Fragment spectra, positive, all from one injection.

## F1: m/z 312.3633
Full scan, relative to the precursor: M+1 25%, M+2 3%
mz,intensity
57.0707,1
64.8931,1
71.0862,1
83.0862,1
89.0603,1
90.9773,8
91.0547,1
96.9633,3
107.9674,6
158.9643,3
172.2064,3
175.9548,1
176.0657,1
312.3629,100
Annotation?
Small ions: 172.2064 C11H26N+, 91.0547 C7H7+, 89.0603 C4H9O2+, 83.0862 C6H11+, 71.0862 C5H11+. No confident formula. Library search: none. It comes off at 16.3 min. CE 27.5.

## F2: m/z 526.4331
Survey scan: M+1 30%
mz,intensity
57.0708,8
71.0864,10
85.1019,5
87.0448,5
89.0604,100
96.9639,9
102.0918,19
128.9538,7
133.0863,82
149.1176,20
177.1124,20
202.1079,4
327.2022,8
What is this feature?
Ion C27H60NO8+, likely [M+NH4]+ of C27H56O8; structure open. Class: Organooxygen compounds. Confidence 0.88. It comes off at 16.4 min. CE 27.5.
Ranked candidates for C27H56O8 [M+NH4]+: CCCCCCCCCCCCCOCCOCCOCCOCCOCCOCCOCCO (0.23) | CC(C)CCCCCCCCCCOCCOCCOCCOCCOCCOCCOCCO (0.07) | CCCCCCCCCCCC(C)OCCOCCOCCOCCOCCOCCOCCO (in silico) (0.04) | something else (0.66)
Annotated peaks: 327.2022 C14H31O8+ | 202.1079 C9H16NO4+ | 149.1176 C7H17O3+ | 87.0448 C4H7O2+ | 85.1019 C6H13+ | 71.0864 C5H11+ | 57.0708 C4H9+

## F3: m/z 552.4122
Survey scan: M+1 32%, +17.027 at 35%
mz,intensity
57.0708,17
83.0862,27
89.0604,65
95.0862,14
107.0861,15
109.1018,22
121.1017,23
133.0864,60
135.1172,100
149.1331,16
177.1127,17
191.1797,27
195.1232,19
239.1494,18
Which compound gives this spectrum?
Best ion formula, uncertain: C28H58NO9+. Confidence 0.64. It comes off at 16.3 min. CE 27.5.
Annotated peaks: 239.1494 C10H23O6+ | 195.1232 C8H19O5+ | 191.1797 C14H23+ | 177.1127 C8H17O4+ | 149.1331 C11H17+ | 135.1172 C10H15+ | 133.0864 C6H13O3+ | 121.1017 C9H13+ | 109.1018 C8H13+ | 107.0861 C8H11+ | 95.0862 C7H11+ | 89.0604 C4H9O2+ | 83.0862 C6H11+ | 57.0708 C4H9+

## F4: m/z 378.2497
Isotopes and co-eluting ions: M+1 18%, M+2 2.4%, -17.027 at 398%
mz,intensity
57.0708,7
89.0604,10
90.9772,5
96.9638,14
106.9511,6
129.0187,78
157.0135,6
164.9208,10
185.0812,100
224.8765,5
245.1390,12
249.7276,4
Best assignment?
[M+NH4]+ of C18H32O7, probably Tributyl citrate, CCCCOC(=O)CC(O)(CC(=O)OCCCC)C(=O)OCCCC. Class: Carboxylic acids and derivatives. Confidence 0.72. It comes off at 16.4 min. CE 27.5.
Ranked candidates for C18H32O7 [M+NH4]+: Tributyl citrate, CCCCOC(=O)CC(O)(CC(=O)OCCCC)C(=O)OCCCC (0.72) | tris(2-methylpropyl) 2-hydroxypropane-1,2,3-tricarboxylate, CC(C)COC(=O)CC(O)(CC(=O)OCC(C)C)C(=O)OCC(C)C (0.05) | dibutyl 2-(1-butylperoxyethenyl)-2-hydroxybutanedioate, C=C(OOCCCC)C(O)(CC(=O)OCCCC)C(=O)OCCCC (0.03) | something else (0.20)
Annotated peaks: 245.1390 C12H21O5+ | 185.0812 C9H13O4+ | 157.0135 C6H5O5+ | 129.0187 C5H5O4+ | 89.0604 C4H9O2+ | 57.0708 C4H9+

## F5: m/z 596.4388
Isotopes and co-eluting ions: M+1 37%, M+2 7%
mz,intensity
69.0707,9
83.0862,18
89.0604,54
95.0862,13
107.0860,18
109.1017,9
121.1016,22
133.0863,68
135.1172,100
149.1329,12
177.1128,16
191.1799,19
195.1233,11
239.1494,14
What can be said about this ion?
Best ion formula, uncertain: C30H62NO10+. Confidence 0.52. It comes off at 16.3 min. CE 27.5.
Annotated peaks: 239.1494 C10H23O6+ | 195.1233 C8H19O5+ | 191.1799 C14H23+ | 177.1128 C8H17O4+ | 149.1329 C11H17+ | 135.1172 C10H15+ | 133.0863 C6H13O3+ | 121.1016 C9H13+ | 109.1017 C8H13+ | 107.0860 C8H11+ | 95.0862 C7H11+ | 89.0604 C4H9O2+ | 83.0862 C6H11+ | 69.0707 C5H9+

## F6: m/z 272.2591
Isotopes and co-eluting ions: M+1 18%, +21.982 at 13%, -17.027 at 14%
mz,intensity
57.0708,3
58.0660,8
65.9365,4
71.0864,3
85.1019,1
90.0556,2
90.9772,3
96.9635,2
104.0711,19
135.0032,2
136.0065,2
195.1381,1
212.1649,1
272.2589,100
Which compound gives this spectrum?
Tentatively 2-(Dodecyldimethylammonio)acetate, CCCCCCCCCCCC[N+](C)(C)CC(=O)[O-] or a related isomer (C16H33NO2, [M+H]+). Class: Carboxylic acids and derivatives. Confidence 0.69. It comes off at 16.4 min. CE 27.5.
Ranked candidates for C16H33NO2 [M+H]+: 2-(Dodecyldimethylammonio)acetate, CCCCCCCCCCCC[N+](C)(C)CC(=O)[O-] (0.69) | something else (0.31)
Annotated peaks: 272.2589 precursor | 104.0711 C4H10NO2+ | 90.0556 C3H8NO2+ | 85.1019 C6H13+ | 71.0864 C5H11+ | 58.0660 C3H8N+ | 57.0708 C4H9+

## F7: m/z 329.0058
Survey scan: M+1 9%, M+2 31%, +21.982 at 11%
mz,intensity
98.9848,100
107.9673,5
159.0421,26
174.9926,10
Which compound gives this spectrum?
Best ion formula, uncertain: C9H19Cl3O4P+. What was isolated is the M+2 isotope of that ion. It comes off at 16.5 min. CE 27.5.

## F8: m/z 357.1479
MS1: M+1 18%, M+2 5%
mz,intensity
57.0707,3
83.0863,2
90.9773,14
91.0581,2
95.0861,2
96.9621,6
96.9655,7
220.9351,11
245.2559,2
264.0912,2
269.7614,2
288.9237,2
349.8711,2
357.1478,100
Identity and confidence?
Small ions: 95.0861 C7H11+, 83.0863 C6H11+. No confident formula. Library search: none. It comes off at 16.4 min. CE 27.5.

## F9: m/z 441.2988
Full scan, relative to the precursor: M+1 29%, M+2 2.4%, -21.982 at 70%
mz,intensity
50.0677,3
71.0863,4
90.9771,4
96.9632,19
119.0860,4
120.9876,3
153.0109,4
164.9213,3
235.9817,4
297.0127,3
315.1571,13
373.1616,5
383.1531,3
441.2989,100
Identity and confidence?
The ion is C26H42NaO4+. This ion alone may not settle the call. It comes off at 16.3 min. CE 27.5.

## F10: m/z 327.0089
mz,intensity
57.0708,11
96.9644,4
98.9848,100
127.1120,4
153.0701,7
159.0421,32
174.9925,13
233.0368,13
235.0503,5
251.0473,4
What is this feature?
Best ion formula, uncertain: C9H19Cl3O4P+. The spectrum may be mixed. It comes off at 16.4 min. CE 27.5.

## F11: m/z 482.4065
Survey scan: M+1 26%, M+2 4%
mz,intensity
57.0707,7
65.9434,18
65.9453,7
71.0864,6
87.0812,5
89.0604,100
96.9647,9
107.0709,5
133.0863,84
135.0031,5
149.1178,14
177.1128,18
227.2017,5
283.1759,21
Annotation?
Ion C25H56NO7+, likely [M+NH4]+ of C25H52O7; structure open. Class: Organooxygen compounds. Confidence 0.86. It comes off at 16.5 min. CE 27.5.
Ranked candidates for C25H52O7 [M+NH4]+: CCCCCCCCCCCCCOCCOCCOCCOCCOCCOCCO (0.23) | CCCCCCCCCCCC(C)OCCOCCOCCOCCOCCOCCO (in silico) (0.08) | something else (0.69)
Annotated peaks: 283.1759 C12H27O7+ | 227.2017 C14H27O2+ | 149.1178 C7H17O3+ | 107.0709 C4H11O3+ | 87.0812 C5H11O+ | 71.0864 C5H11+ | 57.0707 C4H9+

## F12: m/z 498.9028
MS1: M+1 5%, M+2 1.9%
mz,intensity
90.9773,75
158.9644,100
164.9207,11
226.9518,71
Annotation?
Reads as inorganic or metal-containing ion. Confidence 0.80. It comes off at 16.4 min. CE 27.5.

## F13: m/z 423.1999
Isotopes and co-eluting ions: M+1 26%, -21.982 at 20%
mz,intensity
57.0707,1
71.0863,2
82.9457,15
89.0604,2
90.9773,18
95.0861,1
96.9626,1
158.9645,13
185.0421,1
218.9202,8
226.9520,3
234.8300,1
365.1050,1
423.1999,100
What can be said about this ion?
The ion is C20H32NaO8+. This ion alone may not settle the call. It comes off at 16.5 min. CE 27.5.

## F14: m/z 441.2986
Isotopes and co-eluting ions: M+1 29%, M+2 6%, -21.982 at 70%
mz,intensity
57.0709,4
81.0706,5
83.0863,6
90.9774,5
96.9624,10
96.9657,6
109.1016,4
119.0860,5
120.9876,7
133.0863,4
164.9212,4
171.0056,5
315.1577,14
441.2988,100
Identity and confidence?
The ion is C26H42NaO4+. This ion alone may not settle the call. It comes off at 16.5 min. CE 27.5.

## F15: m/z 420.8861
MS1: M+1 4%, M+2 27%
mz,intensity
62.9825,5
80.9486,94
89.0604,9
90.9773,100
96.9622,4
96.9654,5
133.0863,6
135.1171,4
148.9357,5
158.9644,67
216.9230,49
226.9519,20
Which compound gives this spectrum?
Reads as inorganic or metal-containing ion. Confidence 0.80. It comes off at 16.3 min. CE 27.5.

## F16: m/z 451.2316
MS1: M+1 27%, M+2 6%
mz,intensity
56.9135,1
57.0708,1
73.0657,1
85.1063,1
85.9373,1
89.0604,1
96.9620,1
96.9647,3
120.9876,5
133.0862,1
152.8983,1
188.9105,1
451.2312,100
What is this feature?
The ion is C22H36NaO8+. This ion alone may not settle the call. It comes off at 16.3 min. CE 27.5.

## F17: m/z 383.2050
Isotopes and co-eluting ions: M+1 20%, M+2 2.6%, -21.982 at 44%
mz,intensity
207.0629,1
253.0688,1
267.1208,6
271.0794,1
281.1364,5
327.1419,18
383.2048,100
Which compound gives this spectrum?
[M+Na]+ of C18H32O7, probably Tributyl citrate, CCCCOC(=O)CC(O)(CC(=O)OCCCC)C(=O)OCCCC. Class: Carboxylic acids and derivatives. Confidence 0.89. It comes off at 16.5 min. CE 27.5.
Ranked candidates for C18H32O7 [M+Na]+: Tributyl citrate, CCCCOC(=O)CC(O)(CC(=O)OCCCC)C(=O)OCCCC (0.89) | tris(2-methylpropyl) 2-hydroxypropane-1,2,3-tricarboxylate, CC(C)COC(=O)CC(O)(CC(=O)OCC(C)C)C(=O)OCC(C)C (0.06) | something else (0.05)
Annotated peaks: 383.2048 precursor | 327.1419 C14H24NaO7+ (C4H8 lost) | 281.1364 C13H22NaO5+ | 271.0794 C10H16NaO7+ | 267.1208 C12H20NaO5+ | 253.0688 C10H14NaO6+ | 207.0629 C9H12NaO4+

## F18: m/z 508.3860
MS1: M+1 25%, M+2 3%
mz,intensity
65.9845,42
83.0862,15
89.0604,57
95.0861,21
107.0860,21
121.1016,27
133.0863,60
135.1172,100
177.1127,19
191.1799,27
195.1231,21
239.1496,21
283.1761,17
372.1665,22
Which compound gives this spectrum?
Ion C26H54NO8+, likely [M+NH4]+ of C26H50O8; structure open. Confidence 0.75. It comes off at 16.4 min. CE 27.5.
Annotated peaks: 283.1761 C12H27O7+ | 239.1496 C10H23O6+ | 195.1231 C8H19O5+ | 191.1799 C14H23+ | 177.1127 C8H17O4+ | 135.1172 C10H15+ | 133.0863 C6H13O3+ | 121.1016 C9H13+ | 107.0860 C8H11+ | 95.0861 C7H11+ | 89.0604 C4H9O2+ | 83.0862 C6H11+

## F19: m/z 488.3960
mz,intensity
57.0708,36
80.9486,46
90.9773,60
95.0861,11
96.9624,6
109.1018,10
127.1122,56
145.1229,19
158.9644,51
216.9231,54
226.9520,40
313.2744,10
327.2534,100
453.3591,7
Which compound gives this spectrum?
Best ion formula, uncertain: C27H54NO6+. The spectrum may be mixed. It comes off at 16.5 min. CE 27.5.

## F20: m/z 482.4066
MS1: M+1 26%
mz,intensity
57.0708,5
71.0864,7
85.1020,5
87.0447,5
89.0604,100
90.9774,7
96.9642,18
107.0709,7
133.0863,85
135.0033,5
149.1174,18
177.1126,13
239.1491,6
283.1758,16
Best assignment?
Ion C25H56NO7+, likely [M+NH4]+ of C25H52O7; structure open. Confidence 0.87. It comes off at 16.3 min. CE 27.5.
Ranked candidates for C25H52O7 [M+NH4]+: CCCCCCCCCCCCCOCCOCCOCCOCCOCCOCCO (0.15) | CCCCCCCCCCCC(C)OCCOCCOCCOCCOCCOCCO (in silico) (0.06) | something else (0.79)
Annotated peaks: 283.1758 C12H27O7+ | 239.1491 C10H23O6+ | 149.1174 C7H17O3+ | 107.0709 C4H11O3+ | 87.0447 C4H7O2+ | 85.1020 C6H13+ | 71.0864 C5H11+ | 57.0708 C4H9+

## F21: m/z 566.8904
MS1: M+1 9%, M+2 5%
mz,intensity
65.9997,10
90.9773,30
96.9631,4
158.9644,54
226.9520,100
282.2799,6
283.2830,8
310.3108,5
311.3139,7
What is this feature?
Probably not a sample metabolite as such: salt cluster ion, C8O8F12Na5+. Confidence 0.82. It comes off at 16.4 min. CE 27.5.

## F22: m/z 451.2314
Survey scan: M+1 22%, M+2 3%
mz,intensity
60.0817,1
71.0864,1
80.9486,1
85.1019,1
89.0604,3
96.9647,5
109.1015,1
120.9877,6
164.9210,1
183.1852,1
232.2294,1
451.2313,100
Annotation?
The ion is C22H36NaO8+. This ion alone may not settle the call. It comes off at 16.5 min. CE 27.5.

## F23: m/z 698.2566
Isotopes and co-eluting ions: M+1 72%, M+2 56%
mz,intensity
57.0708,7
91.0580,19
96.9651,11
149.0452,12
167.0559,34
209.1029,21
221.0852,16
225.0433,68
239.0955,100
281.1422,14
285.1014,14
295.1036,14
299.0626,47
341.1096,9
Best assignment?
Reads as siloxane background ion. Confidence 0.95. It comes off at 16.5 min. CE 27.5.

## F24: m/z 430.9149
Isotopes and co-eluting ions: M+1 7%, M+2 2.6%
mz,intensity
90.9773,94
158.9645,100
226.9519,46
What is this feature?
Probably not a sample metabolite as such: salt cluster ion, C6H6O12Na7+. Confidence 0.84. It comes off at 16.5 min. CE 27.5.

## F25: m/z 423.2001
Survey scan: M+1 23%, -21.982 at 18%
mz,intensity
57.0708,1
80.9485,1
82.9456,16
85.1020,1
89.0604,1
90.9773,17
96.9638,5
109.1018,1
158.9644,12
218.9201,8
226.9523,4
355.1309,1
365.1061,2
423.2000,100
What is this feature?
The ion is C20H32NaO8+. This ion alone may not settle the call. It comes off at 16.3 min. CE 27.5.

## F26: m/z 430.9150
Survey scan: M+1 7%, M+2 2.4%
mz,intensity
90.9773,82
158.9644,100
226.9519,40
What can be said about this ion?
Probably not a sample metabolite as such: salt cluster ion, C6H6O12Na7+. Confidence 0.84. It comes off at 16.3 min. CE 27.5.

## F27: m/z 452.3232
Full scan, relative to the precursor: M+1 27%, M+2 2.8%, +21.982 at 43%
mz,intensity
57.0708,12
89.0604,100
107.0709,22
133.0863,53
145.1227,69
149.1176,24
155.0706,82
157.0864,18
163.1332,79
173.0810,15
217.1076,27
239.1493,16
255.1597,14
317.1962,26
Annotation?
[M+NH4]+ of C22H42O8, probably Bis[2-(2-butoxyethoxy)ethyl] hexandioate, CCCCOCCOCCOC(=O)CCCCC(=O)OCCOCCOCCCC. Confidence 0.72. It comes off at 16.5 min. CE 27.5.
Ranked candidates for C22H42O8 [M+NH4]+: Bis[2-(2-butoxyethoxy)ethyl] hexandioate, CCCCOCCOCCOC(=O)CCCCC(=O)OCCOCCOCCCC (0.72) | something else (0.28)
Annotated peaks: 239.1493 C10H23O6+ | 217.1076 C10H17O5+ | 173.0810 C8H13O4+ | 163.1332 C8H19O3+ | 157.0864 C8H13O3+ | 155.0706 C8H11O3+ | 149.1176 C7H17O3+ | 145.1227 C8H17O2+ | 133.0863 C6H13O3+ | 107.0709 C4H11O3+ | 89.0604 C4H9O2+ | 57.0708 C4H9+

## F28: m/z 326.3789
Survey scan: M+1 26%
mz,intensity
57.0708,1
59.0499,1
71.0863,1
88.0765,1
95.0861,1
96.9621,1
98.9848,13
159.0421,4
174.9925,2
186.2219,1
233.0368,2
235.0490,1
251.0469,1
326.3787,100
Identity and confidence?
Best ion formula, uncertain: C22H48N+. It comes off at 16.4 min. CE 27.5.

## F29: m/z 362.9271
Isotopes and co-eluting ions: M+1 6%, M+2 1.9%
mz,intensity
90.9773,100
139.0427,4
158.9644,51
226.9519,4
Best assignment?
Probably not a sample metabolite as such: salt cluster ion, C5H5O10Na6+. Confidence 0.94. It comes off at 16.4 min. CE 27.5.

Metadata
Organism or sample type: Homo sapiens
Acquired on: Thermo Q Exactive Orbitrap
Clinical group: healthy
Extract: acetonitrile phase (polar lipids)
Material: adipose tissue
Sample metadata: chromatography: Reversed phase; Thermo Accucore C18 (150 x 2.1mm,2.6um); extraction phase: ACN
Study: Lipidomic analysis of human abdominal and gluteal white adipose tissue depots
